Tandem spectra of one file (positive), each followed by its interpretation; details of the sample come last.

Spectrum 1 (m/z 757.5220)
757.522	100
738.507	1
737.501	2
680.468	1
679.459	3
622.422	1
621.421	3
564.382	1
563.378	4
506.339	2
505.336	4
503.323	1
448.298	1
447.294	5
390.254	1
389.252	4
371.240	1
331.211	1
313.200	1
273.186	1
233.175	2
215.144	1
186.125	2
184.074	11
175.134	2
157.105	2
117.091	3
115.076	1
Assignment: Ion formula probably C42H75N2NaO6P+. This ion alone may not settle the call. Estimated probability 0.81. RT 9.5 min.
Annotated peaks: 115.076 = C6H11O2+ | 117.091 = C6H13O2+ | 186.125 = C11H17NNa+ | 215.144 = C15H19O+ | 273.186 = C18H25O2+ | 757.522 = C42H75N2NaO6P+ (precursor)

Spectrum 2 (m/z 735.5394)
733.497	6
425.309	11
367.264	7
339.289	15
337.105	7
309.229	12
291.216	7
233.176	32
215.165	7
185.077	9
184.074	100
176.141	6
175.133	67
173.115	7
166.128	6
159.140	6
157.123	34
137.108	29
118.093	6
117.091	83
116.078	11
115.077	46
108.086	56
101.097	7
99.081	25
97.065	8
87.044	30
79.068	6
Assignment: Ion formula probably C42H76N2O6P+. A better scan would help confirm this. Estimated probability 0.82. RT 9.5 min.
Annotated peaks: 87.044 = C4H7O2+ | 97.065 = C6H9O+ | 99.081 = C6H11O+ | 101.097 = C6H13O+ | 115.077 = C6H11O2+ | 117.091 = C6H13O2+ | 157.123 = C9H17O2+ | 173.115 = C9H17O3+ | 175.133 = C9H19O3+

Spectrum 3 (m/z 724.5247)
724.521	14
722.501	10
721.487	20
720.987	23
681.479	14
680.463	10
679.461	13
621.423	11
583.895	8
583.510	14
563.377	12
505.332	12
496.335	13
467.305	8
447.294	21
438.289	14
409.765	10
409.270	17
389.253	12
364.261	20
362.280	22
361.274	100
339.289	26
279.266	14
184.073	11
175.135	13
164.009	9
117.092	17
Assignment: Ion formula probably C41H75NO7P+. Likely class: Glycerophospholipids. Estimated probability 0.75. RT 9.5 min.
Annotated peaks: 117.092 = C6H13O2+ | 164.009 = C4H7NO4P+ | 279.266 = C19H35O+ | 339.289 = C21H39O3+ | 361.274 = C23H37O3+ | 409.270 = C20H42O6P+ | 496.335 = C24H51NO7P+ | 505.332 = C26H50O7P+ | 583.510 = C39H67O3+ | 621.423 = C36H62O6P+ | 679.461 = C39H68O7P+ (loss of C2H7N) | 680.463 = C38H67NO7P+ (loss of C3H8) | 681.479 = C39H70O7P+ (loss of C2H5N) | 724.521 = C41H75NO7P+ (precursor)

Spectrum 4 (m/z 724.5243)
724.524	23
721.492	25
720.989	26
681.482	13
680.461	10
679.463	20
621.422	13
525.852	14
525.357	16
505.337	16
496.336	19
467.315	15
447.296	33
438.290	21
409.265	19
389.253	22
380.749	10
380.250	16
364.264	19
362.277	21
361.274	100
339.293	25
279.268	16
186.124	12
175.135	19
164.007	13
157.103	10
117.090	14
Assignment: Ion formula probably C41H75NO7P+. Likely class: Glycerophospholipids. Estimated probability 0.75. RT 9.5 min.
Annotated peaks: 117.090 = C6H13O2+ | 157.103 = C12H13+ | 279.268 = C19H35O+ | 361.274 = C23H37O3+ | 467.315 = C23H48O7P+ | 496.336 = C24H51NO7P+ | 621.422 = C36H62O6P+ | 679.463 = C39H68O7P+ (loss of C2H7N) | 680.461 = C38H67NO7P+ (loss of C3H8) | 681.482 = C39H70O7P+ (loss of C2H5N) | 724.524 = C41H75NO7P+ (precursor)

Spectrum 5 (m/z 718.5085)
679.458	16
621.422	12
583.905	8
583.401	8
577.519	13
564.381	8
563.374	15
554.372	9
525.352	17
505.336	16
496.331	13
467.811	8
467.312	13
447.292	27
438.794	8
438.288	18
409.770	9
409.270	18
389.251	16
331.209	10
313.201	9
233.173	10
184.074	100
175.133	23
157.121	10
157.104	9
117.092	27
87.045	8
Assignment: Ion formula probably C42H73NO6P+. This ion alone may not settle the call. Estimated probability 0.59. RT 9.6 min.
Annotated peaks: 87.045 = C4H7O2+ | 117.092 = C6H13O2+ | 157.121 = C9H17O2+ | 175.133 = C9H19O3+ | 389.251 = C27H33O2+ | 564.381 = C32H55NO5P+ | 621.422 = C36H62O6P+ (loss of C6H11N)

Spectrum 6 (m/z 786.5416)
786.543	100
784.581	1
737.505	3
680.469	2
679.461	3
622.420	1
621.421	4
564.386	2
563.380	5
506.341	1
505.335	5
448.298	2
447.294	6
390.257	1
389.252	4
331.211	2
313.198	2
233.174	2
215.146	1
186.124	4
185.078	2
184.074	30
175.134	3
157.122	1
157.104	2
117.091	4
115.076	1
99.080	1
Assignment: Ion formula probably C44H78NNaO7P+. This ion alone may not settle the call. Estimated probability 0.79. RT 9.6 min.
Annotated peaks: 117.091 = C6H13O2+ | 157.122 = C9H17O2+ | 175.134 = C9H19O3+ | 186.124 = C11H17NNa+ | 233.174 = C12H25O4+ | 786.543 = C44H78NNaO7P+ (precursor)

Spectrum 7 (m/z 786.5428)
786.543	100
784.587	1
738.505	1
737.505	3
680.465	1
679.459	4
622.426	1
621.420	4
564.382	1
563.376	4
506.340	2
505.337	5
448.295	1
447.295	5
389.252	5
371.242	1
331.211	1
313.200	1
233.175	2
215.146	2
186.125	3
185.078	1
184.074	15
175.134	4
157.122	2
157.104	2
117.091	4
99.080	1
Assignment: Ion formula probably C44H78NNaO7P+. This ion alone may not settle the call. Estimated probability 0.79. RT 9.6 min.
Annotated peaks: 99.080 = C6H11O+ | 117.091 = C6H13O2+ | 157.122 = C9H17O2+ | 175.134 = C9H19O3+ | 186.125 = C11H17NNa+ | 233.175 = C12H25O4+ | 786.543 = C44H78NNaO7P+ (precursor)

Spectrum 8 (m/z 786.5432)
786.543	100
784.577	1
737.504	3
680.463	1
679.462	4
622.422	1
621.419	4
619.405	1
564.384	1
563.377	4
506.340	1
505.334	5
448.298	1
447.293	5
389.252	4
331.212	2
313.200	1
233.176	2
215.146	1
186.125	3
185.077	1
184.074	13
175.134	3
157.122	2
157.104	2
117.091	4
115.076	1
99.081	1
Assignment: Ion formula probably C44H78NNaO7P+. This ion alone may not settle the call. Estimated probability 0.73. RT 9.7 min.
Annotated peaks: 99.081 = C6H11O+ | 115.076 = C6H11O2+ | 117.091 = C6H13O2+ | 157.122 = C9H17O2+ | 175.134 = C9H19O3+ | 186.125 = C11H17NNa+ | 233.176 = C12H25O4+ | 786.543 = C44H78NNaO7P+ (precursor)

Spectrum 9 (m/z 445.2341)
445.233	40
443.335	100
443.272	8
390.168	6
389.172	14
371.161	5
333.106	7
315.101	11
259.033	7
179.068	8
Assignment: Ion formula probably C20H39NaO7P+. Much of the strong signal is not assigned to this ion. RT 9.7 min.

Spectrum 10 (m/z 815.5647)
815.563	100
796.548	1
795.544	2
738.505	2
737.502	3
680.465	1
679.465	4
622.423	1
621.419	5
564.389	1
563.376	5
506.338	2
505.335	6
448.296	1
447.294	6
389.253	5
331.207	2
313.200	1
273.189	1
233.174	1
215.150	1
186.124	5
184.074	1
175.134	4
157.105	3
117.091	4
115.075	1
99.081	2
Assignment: Ion formula probably C46H81NaO8P+. This ion alone may not settle the call. Estimated probability 0.64. RT 9.8 min.
Annotated peaks: 99.081 = C6H11O+ | 115.075 = C6H11O2+ | 117.091 = C6H13O2+ | 175.134 = C9H19O3+ | 233.174 = C12H25O4+ | 505.335 = C28H51NaO4P+ | 737.502 = C40H75NaO8P+ (loss of C6H6) | 815.563 = C46H81NaO8P+ (precursor)

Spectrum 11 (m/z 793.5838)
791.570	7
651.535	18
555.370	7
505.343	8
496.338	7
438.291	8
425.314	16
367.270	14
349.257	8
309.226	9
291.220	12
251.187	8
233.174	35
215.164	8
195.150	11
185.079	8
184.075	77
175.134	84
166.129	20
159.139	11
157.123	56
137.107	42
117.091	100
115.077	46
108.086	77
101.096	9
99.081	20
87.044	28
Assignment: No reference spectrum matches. No formula scored well. Low-mass fragments fit 115.077 C6H11O2+, 87.044 C4H7O2+. RT 9.8 min.

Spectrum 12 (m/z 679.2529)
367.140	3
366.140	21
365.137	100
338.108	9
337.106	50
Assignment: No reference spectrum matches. Tentative formulas, best first: C40H39O10+, score 0.13. RT 9.8 min.

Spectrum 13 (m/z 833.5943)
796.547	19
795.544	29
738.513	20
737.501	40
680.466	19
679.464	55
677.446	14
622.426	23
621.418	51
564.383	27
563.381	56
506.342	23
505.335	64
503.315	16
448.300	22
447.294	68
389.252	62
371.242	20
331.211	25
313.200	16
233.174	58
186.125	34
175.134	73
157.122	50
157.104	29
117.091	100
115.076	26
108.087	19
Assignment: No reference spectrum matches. No formula scored well. RT 10.0 min.

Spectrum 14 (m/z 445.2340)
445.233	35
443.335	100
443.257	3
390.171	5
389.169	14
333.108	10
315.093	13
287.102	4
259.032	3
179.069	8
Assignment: Ion formula probably C20H39NaO7P+. Much of the strong signal is not assigned to this ion. RT 10.3 min.

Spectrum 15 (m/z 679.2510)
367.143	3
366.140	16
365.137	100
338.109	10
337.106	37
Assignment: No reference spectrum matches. Tentative formulas, best first: C40H39O10+, score 0.08. RT 10.4 min.

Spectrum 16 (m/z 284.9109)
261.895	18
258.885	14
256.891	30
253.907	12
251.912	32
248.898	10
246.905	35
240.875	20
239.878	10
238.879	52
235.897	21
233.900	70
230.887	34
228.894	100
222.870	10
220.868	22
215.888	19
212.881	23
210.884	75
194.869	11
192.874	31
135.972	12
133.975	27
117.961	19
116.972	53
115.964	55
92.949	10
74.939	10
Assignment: Likely inorganic or metal-containing ion. Estimated probability 0.80. RT 10.8 min.

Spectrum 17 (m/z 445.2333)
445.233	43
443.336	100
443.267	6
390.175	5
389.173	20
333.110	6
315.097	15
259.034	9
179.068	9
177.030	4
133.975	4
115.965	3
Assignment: Ion formula probably C20H39NaO7P+. RT 10.9 min.

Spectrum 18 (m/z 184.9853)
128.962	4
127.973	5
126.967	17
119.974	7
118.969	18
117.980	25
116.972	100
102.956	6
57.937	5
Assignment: Likely inorganic or metal-containing ion. Estimated probability 0.80. RT 11.0 min.

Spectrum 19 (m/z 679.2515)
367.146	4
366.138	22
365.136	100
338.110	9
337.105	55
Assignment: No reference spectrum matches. Tentative formulas, best first: C40H39O10+, score 0.15. RT 11.0 min.

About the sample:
Species: Homo sapiens
Instrument: maXis
Preparation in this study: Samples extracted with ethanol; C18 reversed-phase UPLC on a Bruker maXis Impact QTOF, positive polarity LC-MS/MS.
Clinical group: healthy late preterm infant
Material: oral cavity swab
Method: C18 RP-UPLC maXis Impact positive mode
Keywords: SEED, untargeted metabolomics, skin, fecal, oral
Accession: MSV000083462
